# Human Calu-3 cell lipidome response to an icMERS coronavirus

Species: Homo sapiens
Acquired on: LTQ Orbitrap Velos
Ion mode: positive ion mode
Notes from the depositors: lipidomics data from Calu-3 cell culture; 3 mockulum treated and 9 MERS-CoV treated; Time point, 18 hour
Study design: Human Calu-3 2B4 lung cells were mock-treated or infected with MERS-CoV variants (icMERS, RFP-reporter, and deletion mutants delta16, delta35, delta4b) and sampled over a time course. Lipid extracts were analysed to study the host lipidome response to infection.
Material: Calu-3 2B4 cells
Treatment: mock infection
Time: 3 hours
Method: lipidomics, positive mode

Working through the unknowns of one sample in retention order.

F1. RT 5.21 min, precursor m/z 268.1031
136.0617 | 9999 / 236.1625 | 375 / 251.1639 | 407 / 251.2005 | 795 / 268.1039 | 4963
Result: Precursor loses C5H8O4 to 136.0617. By mass alone: 136.0617 C5H6N5+. Often a marker: 136.0617 (protonated adenine); isomers are possible. Candidate ion formulas, none certain: C10H14N5O4+ (score 0.37, explains 40%).

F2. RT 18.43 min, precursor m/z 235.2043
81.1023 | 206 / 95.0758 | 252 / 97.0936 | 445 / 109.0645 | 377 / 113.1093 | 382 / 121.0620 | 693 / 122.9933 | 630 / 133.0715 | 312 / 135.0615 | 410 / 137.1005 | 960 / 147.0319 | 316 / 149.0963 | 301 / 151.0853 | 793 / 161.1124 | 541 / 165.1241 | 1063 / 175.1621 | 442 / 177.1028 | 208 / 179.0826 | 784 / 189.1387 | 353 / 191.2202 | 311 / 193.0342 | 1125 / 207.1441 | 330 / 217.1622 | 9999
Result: Ion formula C16H27O+; adduct and structure open. A better scan would help confirm this. Much of the strong signal is not assigned to this ion.

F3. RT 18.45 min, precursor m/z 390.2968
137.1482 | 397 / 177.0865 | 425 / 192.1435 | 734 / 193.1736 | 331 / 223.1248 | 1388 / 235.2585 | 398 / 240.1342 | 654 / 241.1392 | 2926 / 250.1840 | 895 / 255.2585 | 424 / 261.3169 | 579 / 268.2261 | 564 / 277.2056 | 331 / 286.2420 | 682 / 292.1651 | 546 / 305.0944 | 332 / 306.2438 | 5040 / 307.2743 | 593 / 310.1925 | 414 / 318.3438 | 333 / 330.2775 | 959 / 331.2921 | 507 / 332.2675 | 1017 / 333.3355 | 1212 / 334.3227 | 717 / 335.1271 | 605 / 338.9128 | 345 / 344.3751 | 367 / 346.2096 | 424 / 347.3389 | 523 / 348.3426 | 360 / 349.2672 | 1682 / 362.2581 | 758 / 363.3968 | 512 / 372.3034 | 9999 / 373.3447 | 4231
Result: Tentative composition C22H41NNaO3+. Another ion of the same compound would help confirm this.

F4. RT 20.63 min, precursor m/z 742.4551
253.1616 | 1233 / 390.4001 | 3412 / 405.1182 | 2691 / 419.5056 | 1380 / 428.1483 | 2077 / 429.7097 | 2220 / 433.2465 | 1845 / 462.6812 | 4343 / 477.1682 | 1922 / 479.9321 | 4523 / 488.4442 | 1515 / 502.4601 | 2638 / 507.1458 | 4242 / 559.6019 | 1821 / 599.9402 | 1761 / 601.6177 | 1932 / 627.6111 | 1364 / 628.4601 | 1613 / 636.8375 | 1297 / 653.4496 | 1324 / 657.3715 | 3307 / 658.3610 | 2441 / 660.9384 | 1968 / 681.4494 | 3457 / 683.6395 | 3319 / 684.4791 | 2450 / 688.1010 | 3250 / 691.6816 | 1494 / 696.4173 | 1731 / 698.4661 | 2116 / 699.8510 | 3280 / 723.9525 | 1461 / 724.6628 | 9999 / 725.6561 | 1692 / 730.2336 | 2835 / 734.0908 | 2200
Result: Precursor loses CO2 to 698.4661, C2H6O to 696.4173.

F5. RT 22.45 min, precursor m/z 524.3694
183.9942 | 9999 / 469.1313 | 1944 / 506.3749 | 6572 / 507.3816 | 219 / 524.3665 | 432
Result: Ion formula C26H55NO7P+; adduct and structure open.

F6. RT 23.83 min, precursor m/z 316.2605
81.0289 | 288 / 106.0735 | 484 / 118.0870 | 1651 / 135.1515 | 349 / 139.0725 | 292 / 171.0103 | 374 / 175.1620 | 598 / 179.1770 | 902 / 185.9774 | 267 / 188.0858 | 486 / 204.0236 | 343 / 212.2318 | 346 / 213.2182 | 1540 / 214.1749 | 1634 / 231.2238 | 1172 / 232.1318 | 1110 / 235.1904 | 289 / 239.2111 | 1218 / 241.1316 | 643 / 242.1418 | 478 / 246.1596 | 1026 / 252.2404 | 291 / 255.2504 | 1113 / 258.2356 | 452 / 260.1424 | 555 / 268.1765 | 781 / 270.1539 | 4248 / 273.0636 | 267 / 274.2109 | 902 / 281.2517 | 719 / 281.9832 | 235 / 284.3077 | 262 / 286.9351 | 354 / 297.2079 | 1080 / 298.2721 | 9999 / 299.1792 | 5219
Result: Tentative composition C19H35NNaO+. Another ion of the same compound would help confirm this. Much of the strong signal is not assigned to this ion.

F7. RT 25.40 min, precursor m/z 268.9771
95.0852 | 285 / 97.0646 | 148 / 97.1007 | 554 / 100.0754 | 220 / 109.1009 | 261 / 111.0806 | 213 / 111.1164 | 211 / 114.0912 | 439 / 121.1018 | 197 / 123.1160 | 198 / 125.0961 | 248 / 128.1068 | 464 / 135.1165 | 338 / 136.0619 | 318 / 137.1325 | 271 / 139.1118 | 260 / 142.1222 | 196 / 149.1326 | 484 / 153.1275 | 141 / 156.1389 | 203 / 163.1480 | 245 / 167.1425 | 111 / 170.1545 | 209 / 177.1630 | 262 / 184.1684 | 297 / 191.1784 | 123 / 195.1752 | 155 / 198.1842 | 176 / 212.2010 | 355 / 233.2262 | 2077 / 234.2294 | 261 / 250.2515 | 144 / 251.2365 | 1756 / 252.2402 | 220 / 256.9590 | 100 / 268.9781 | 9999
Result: Unassigned.

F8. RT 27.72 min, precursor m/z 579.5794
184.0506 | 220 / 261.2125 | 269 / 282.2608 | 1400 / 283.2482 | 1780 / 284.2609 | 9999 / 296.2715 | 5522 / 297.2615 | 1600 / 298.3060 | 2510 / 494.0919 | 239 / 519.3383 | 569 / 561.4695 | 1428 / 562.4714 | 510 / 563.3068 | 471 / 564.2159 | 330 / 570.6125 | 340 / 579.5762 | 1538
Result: Tentative composition C37H75N2O2+. A better scan would help confirm this.

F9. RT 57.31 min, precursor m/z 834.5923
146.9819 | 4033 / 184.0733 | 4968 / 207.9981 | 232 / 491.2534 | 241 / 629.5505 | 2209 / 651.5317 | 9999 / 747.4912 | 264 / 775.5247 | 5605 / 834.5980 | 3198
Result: Tentative composition C46H86NNaO8P+. Confidence 0.59.
Assigned peaks: m/z 834.5980 C46H86NNaO8P+ precursor | m/z 775.5247 C43H77NaO8P+ loss of C3H9N | m/z 629.5505 C41H73O4+ | m/z 146.9819 C2H5NaO4P+

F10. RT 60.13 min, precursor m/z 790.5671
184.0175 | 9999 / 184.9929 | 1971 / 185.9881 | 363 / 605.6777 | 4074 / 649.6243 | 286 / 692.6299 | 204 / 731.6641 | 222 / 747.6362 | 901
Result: Tentative composition C44H82NNaO7P+. Another ion of the same compound would help confirm this.

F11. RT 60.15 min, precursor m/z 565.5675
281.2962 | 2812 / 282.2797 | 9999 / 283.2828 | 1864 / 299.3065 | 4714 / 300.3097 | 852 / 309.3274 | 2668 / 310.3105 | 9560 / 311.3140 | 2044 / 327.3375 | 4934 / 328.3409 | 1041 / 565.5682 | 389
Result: [M+H]+ of C36H72N2O2; probably N-[2-(hexadecanoylamino)ethyl]octadecanamide, CCCCCCCCCCCCCCCCCC(=O)NCCNC(=O)CCCCCCCCCCCCCCC or a near isomer. Class: Fatty Acyls. Confidence 0.73.
Chance of each structure for C36H72N2O2 [M+H]+: N-[2-(hexadecanoylamino)ethyl]octadecanamide, CCCCCCCCCCCCCCCCCC(=O)NCCNC(=O)CCCCCCCCCCCCCCC (73%) | not listed (27%)
Assigned peaks: m/z 565.5682 C36H73N2O2+ precursor | m/z 327.3375 C20H43N2O+ | m/z 310.3105 C20H40NO+ | m/z 309.3274 C20H41N2+ | m/z 299.3065 C18H39N2O+ | m/z 282.2797 C18H36NO+ | m/z 281.2962 C18H37N2+

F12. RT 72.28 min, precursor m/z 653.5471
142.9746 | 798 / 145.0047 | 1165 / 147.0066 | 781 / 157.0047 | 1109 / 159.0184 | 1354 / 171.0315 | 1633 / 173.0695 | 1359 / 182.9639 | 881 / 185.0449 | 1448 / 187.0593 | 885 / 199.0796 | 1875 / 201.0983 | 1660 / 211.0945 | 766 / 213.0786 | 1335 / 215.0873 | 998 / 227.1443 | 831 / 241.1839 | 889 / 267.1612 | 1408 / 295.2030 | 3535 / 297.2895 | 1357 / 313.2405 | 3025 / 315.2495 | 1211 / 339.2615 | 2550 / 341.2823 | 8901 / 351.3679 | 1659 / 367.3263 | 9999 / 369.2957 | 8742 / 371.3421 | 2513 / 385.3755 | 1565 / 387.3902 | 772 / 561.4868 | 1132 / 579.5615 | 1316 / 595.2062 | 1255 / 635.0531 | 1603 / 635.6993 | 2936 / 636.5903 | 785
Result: Ion formula C43H73O4+; adduct and structure open. A better scan would help confirm this. Much of the strong signal is not assigned to this ion.

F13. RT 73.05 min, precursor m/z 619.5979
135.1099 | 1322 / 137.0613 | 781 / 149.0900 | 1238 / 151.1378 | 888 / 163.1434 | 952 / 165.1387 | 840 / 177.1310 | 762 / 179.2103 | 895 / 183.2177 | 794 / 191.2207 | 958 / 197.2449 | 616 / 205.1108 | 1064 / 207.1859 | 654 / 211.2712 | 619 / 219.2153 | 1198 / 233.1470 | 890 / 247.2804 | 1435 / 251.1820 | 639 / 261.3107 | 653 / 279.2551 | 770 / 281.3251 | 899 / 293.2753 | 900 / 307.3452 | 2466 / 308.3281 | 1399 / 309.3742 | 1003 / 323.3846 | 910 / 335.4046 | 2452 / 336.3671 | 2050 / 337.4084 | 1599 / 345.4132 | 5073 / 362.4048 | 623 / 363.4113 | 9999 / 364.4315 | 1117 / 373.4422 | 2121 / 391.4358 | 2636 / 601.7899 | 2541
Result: By mass alone: 165.1387 C10H17N2+, 163.1434 C7H19N2O2+.

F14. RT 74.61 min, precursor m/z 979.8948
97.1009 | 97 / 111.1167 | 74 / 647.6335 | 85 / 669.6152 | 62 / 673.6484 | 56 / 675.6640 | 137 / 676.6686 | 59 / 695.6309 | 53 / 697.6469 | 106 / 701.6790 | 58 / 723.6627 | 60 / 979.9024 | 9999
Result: Tentative composition C63H120NaO5+.
Assigned peaks: m/z 979.9024 C63H120NaO5+ precursor | m/z 723.6627 C47H88NaO3+ | m/z 695.6309 C45H84NaO3+ | m/z 111.1167 C8H15+ | m/z 97.1009 C7H13+

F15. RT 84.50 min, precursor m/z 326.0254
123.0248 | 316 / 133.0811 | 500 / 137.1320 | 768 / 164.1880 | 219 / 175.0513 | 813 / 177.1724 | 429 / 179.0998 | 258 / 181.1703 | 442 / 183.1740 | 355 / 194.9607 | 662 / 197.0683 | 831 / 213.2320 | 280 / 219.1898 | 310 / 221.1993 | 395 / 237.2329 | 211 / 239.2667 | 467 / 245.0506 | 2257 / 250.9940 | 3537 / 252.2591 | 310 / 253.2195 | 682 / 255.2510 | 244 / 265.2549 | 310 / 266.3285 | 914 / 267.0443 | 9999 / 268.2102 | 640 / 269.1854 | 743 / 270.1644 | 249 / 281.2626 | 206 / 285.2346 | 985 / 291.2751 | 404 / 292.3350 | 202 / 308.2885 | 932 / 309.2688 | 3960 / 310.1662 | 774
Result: Precursor loses C2H5NO2 to 250.9940.

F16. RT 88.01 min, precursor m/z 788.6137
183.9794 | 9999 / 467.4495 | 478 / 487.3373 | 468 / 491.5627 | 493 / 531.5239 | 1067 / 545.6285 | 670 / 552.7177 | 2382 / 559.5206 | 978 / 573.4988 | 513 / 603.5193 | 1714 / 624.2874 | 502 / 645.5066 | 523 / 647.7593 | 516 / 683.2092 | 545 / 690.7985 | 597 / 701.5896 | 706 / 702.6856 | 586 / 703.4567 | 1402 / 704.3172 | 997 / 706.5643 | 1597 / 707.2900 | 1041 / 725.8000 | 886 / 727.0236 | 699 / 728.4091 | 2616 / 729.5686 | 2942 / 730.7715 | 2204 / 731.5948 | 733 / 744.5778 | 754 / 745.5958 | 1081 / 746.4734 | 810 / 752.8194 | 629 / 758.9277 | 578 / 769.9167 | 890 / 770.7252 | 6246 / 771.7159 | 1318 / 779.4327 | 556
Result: A weak lead: PC 36:1, C44H86NO8P, [M+H]+.

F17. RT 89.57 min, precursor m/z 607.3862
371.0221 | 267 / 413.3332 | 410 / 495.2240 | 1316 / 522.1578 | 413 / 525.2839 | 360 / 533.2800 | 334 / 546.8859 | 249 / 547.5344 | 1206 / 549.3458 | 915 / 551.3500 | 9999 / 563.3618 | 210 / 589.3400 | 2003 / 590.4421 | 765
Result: Tentative composition C38H56O4P+. A better scan would help confirm this. Much of the strong signal is not assigned to this ion.
